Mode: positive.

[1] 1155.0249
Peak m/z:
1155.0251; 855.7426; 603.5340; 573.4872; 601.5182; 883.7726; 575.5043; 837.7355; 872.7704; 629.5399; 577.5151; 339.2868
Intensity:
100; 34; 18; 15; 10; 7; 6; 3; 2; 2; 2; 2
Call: [M+NH4]+ of C73H132O8; a weak lead is CCCCCC=CCC=CCCCCCCCC(=O)OCC(COC(=O)CCCCCCCC=CCC=CCCCCC)OC(=O)CCCC(CCCCCCCCCCCCC)OC(=O)CCCCCCCCCCCCCCC or something close to it. Retention time: 669 s.

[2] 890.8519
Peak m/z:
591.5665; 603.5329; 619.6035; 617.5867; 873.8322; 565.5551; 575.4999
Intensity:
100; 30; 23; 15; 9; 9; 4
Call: Tentative composition C57H110NO5+. What was isolated is the M+2 isotope of that ion. Retention time: 673 s.

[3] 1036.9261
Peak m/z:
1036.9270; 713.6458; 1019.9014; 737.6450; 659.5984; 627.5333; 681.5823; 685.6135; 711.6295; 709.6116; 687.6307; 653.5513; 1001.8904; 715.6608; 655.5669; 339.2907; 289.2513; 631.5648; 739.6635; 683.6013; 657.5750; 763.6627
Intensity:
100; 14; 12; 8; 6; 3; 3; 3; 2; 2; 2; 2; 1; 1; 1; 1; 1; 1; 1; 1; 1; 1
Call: Tentative composition C67H122NO6+. Retention time: 674 s.
Annotated peaks: 1036.9270 = precursor; 1019.9014 = C67H119O6+ loss of NH3; 1001.8904 = C67H117O5+ loss of H2O + NH3; 763.6627 = C51H87O4+; 739.6635 = C49H87O4+; 737.6450 = C49H85O4+; 715.6608 = C47H87O4+; 713.6458 = C47H85O4+; 711.6295 = C47H83O4+; 709.6116 = C47H81O4+; 685.6135 = C45H81O4+; 681.5823 = C45H77O4+; 659.5984 = C43H79O4+; 655.5669 = C43H75O4+; 653.5513 = C43H73O4+; 631.5648 = C41H75O4+; 627.5333 = C41H71O4+; 339.2907 = C21H39O3+; 289.2513 = C20H33O+

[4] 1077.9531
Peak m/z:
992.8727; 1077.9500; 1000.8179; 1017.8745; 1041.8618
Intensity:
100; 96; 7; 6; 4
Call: Tentative composition C69H125N2O6+. This ion alone may not settle the call. Estimated probability 0.67. Retention time: 674 s.
Annotated peaks: 1077.9500 = precursor; 992.8727 = C68H114NO3+ loss of CH11NO3

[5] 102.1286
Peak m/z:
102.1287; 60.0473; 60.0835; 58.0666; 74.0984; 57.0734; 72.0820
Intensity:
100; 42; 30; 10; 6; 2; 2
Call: Tentative composition C6H16N+. Retention time: 674 s.

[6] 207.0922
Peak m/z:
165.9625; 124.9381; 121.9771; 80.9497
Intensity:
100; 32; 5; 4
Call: Likely inorganic or metal-containing ion. Estimated probability 0.80. Retention time: 677 s.

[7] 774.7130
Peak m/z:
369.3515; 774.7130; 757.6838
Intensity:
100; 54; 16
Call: Tentatively the lipid CE 26:4 (C53H88O2, [M+NH4]+). Estimated probability 0.65. Retention time: 683 s.
Annotated peaks: 774.7130 = precursor; 757.6838 = C53H89O2+ loss of NH3; 369.3515 = C27H45+

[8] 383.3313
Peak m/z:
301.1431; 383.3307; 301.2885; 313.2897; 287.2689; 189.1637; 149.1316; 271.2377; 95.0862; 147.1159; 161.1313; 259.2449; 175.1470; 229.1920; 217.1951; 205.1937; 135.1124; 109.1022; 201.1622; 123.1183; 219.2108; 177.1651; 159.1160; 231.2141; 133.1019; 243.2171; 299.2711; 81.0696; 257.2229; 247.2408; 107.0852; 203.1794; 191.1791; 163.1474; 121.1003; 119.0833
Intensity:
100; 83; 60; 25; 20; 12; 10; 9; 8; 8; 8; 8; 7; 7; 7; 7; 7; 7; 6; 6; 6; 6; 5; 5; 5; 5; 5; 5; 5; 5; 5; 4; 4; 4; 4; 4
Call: Tentative composition C27H43O+. This spectrum alone may not be enough to confirm it. Retention time: 685 s.

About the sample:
Organism or sample type: Homo sapiens
Medium: delipidated serum DMEM
Treatment: oleic acid 200 uM
Time: 24 h
Genotype: empty vector control
Strain: HuH-7 Lok
Material: cultured hepatoma cells
Method: positive mode QTOF lipidomics
Dataset: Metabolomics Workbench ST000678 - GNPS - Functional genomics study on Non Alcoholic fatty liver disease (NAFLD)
